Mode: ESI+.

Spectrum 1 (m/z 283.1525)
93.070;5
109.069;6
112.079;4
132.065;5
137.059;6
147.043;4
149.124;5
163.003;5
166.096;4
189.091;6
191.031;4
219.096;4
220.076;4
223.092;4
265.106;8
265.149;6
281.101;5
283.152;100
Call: Best ion formula, uncertain: C15H23O5+. A better scan would help confirm this. Retention time: 1.6 min.

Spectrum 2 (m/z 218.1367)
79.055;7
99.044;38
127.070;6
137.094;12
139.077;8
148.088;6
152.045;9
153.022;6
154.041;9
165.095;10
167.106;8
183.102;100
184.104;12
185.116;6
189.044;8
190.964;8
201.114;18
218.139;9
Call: Fragments with one fitting formula: 99.044 C5H7O2+. No confident formula. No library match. Retention time: 1.3 min.

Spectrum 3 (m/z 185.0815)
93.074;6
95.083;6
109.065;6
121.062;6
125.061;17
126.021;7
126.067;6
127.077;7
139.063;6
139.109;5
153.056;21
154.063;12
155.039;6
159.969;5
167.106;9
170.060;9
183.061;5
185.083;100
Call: Precursor loses CH4O to 153.056, C2H4O2 to 125.061. Fragments with one fitting formula: 109.065 C7H9O+. No confident formula. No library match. Retention time: 1.7 min.

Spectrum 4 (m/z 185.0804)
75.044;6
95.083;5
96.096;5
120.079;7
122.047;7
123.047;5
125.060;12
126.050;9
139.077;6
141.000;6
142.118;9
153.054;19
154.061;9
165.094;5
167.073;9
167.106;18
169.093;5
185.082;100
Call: Precursor loses CH4O to 153.054. Fragments with one fitting formula: 153.054 C8H9O3+, 75.044 C3H7O2+. No confident formula. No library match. Retention time: 1.8 min.

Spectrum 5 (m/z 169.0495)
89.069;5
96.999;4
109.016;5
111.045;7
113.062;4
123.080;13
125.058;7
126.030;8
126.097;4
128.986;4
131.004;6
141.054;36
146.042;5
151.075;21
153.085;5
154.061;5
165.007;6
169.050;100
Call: Ion C8H9O4+, likely [M+H]+ of C8H8O4; structure open. Retention time: 1.3 min.

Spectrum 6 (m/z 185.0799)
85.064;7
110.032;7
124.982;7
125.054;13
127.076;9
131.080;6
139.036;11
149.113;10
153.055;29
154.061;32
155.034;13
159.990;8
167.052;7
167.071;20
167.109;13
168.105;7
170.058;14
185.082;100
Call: Fragments with one fitting formula: 153.055 C8H9O3+, 127.076 C7H11O2+. No confident formula. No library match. Retention time: 1.7 min.

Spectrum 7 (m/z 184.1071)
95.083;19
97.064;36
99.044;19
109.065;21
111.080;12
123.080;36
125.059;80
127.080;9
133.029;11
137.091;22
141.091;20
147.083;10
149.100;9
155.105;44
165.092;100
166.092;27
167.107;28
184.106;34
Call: Best ion formula, uncertain: C8H14N3O2+. A better scan would help confirm this. Retention time: 1.4 min.

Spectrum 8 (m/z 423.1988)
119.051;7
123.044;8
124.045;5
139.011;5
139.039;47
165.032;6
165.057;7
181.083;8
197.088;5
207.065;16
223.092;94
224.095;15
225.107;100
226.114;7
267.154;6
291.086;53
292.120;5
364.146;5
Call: Best ion formula, uncertain: C20H32NaO8+. A better scan would help confirm this. Retention time: 1.2 min.

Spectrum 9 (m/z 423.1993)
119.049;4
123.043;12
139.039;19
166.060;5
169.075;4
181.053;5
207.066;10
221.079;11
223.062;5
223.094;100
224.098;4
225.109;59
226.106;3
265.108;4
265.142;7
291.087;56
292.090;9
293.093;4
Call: Best ion formula, uncertain: C20H32NaO8+. A better scan would help confirm this. Estimated probability 0.69. Retention time: 1.3 min.
Fragment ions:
  123.043 C7H7O2+
  139.039 C7H7O3+
  223.094 C10H16NaO4+
  225.109 C10H18NaO4+
  265.142 C13H22NaO4+

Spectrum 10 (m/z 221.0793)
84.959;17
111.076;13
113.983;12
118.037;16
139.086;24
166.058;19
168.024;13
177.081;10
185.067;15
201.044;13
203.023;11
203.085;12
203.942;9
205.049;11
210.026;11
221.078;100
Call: Best ion formula, uncertain: C10H14NaO4+. A better scan would help confirm this. Much of the strong signal is not assigned to this ion. Retention time: 1.6 min.

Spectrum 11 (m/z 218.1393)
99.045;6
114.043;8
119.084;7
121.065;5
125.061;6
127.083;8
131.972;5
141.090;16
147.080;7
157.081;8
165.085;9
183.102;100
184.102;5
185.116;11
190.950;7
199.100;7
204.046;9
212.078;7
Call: Ion C10H20NO4+, likely [M+NH4]+ of C10H16O4; structure open. A better scan would help confirm this. Estimated probability 0.90. Retention time: 1.2 min.
Candidates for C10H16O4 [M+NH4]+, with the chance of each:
  6,9-dioxo-decanoic acid, CC(=O)CCC(=O)CCCCC(=O)O, p=29%
  2-[1-(carboxymethyl)cyclohexyl]acetic acid, O=C(O)CC1(CC(=O)O)CCCCC1, p=4%
  other, p=67%
Fragment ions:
  121.065 C8H9O+ (loss of C2H11NO3)
  141.090 C8H13O2+ (loss of C2H7NO2)
  147.080 C10H11O+ (loss of H9NO3)
  183.102 C10H15O3+ (loss of H2O + NH3)

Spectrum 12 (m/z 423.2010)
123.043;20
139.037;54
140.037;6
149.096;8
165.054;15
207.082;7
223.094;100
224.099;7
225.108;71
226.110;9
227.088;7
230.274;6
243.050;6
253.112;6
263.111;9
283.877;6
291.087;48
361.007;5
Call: Best ion formula, uncertain: C20H32NaO8+. A better scan would help confirm this. Estimated probability 0.84. Retention time: 1.2 min.
Fragment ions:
  139.037 C5H8NaO3+
  149.096 C10H13O+
  165.054 C9H9O3+
  223.094 C10H16NaO4+
  227.088 C9H16NaO5+
  243.050 C10H11O7+
  263.111 C11H19O7+

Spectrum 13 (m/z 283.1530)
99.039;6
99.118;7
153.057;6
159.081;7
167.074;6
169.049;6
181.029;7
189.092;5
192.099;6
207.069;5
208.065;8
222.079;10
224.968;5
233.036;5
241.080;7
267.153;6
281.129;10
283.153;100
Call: Best ion formula, uncertain: C15H23O5+. A better scan would help confirm this. Retention time: 1.5 min.

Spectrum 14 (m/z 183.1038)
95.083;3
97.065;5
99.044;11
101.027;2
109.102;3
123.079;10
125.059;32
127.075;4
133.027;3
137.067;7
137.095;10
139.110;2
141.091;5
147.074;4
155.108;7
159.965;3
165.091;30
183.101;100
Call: Precursor loses CO to 155.108. Fragments with one fitting formula: 141.091 C8H13O2+, 99.044 C5H7O2+, 97.065 C6H9O+. No confident formula. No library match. Retention time: 1.3 min.

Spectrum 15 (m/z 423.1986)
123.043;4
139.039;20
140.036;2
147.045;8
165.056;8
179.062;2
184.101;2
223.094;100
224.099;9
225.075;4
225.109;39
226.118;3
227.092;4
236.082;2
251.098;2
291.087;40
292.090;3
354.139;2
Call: Best ion formula, uncertain: C20H32NaO8+. Estimated probability 0.86. Retention time: 1.4 min.
Fragment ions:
  123.043 C7H7O2+
  139.039 C7H7O3+
  147.045 C9H7O2+
  223.094 C10H16NaO4+
  225.075 C11H13O5+
  225.109 C10H18NaO4+
  227.092 C11H15O5+

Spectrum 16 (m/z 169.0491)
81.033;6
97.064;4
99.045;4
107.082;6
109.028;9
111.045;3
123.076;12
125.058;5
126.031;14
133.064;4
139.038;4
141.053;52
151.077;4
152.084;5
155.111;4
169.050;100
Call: The ion is C8H9O4+. A better scan would help confirm this. Retention time: 1.3 min.

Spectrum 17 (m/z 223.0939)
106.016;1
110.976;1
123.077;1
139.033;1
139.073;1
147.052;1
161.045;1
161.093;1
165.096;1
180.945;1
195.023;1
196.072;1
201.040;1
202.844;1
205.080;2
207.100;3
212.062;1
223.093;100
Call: Best ion formula, uncertain: C10H16NaO4+. Retention time: 1.3 min.

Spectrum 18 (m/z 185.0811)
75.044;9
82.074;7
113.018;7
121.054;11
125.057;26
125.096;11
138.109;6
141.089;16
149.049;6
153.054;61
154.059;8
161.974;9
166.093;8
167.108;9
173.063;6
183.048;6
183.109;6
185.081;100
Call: Ion C9H13O4+, likely [M+H]+ of C9H12O4; structure open. Retention time: 1.7 min.

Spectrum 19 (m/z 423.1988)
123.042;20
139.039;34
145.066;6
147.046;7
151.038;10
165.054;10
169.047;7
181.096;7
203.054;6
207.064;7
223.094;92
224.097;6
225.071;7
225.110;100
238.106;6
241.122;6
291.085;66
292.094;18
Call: Best ion formula, uncertain: C20H32NaO8+. Estimated probability 0.86. Retention time: 1.3 min.
Fragment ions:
  123.042 C5H8NaO2+
  139.039 C7H7O3+
  151.038 C8H7O3+
  165.054 C9H9O3+
  169.047 C6H10NaO4+
  203.054 C8H11O6+
  223.094 C10H16NaO4+
  225.110 C10H18NaO4+

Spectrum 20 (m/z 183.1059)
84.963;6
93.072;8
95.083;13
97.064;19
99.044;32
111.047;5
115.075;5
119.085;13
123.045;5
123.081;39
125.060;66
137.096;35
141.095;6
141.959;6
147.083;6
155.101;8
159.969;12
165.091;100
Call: No confident formula. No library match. Retention time: 1.3 min.

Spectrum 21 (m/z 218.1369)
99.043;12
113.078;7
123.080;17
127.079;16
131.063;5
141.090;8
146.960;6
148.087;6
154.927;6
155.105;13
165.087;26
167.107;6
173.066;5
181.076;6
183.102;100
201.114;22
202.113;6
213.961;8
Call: No confident formula. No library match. Retention time: 1.2 min.

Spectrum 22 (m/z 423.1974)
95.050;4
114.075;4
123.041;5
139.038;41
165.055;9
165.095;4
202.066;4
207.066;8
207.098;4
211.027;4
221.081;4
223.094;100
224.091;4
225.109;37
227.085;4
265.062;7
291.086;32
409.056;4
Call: Best ion formula, uncertain: C20H32NaO8+. A better scan would help confirm this. Estimated probability 0.84. Retention time: 1.3 min.
Fragment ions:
  123.041 C5H8NaO2+
  165.055 C9H9O3+
  207.066 C11H11O4+
  221.081 C12H13O4+
  223.094 C10H16NaO4+
  225.109 C10H18NaO4+
  227.085 C18H11+

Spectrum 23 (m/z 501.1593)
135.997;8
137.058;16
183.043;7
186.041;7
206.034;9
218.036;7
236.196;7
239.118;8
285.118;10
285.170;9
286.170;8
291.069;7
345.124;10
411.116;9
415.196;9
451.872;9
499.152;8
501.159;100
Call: Best ion formula, uncertain: C20H30NaO13+. A better scan would help confirm this. Retention time: 1.7 min.

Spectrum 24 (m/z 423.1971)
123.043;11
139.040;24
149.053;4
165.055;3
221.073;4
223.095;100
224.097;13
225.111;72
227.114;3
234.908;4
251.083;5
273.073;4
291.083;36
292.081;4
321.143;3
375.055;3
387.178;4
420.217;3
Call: Best ion formula, uncertain: C20H32NaO8+. A better scan would help confirm this. Estimated probability 0.65. Retention time: 1.3 min.
Fragment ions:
  223.095 C10H16NaO4+
  225.111 C12H17O4+
  291.083 C13H16NaO6+

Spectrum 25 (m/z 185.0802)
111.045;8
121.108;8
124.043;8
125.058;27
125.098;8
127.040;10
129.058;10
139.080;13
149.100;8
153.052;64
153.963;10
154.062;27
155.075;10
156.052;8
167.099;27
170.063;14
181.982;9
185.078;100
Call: Precursor loses C2H4O2 to 125.058. No confident formula. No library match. Retention time: 1.7 min.
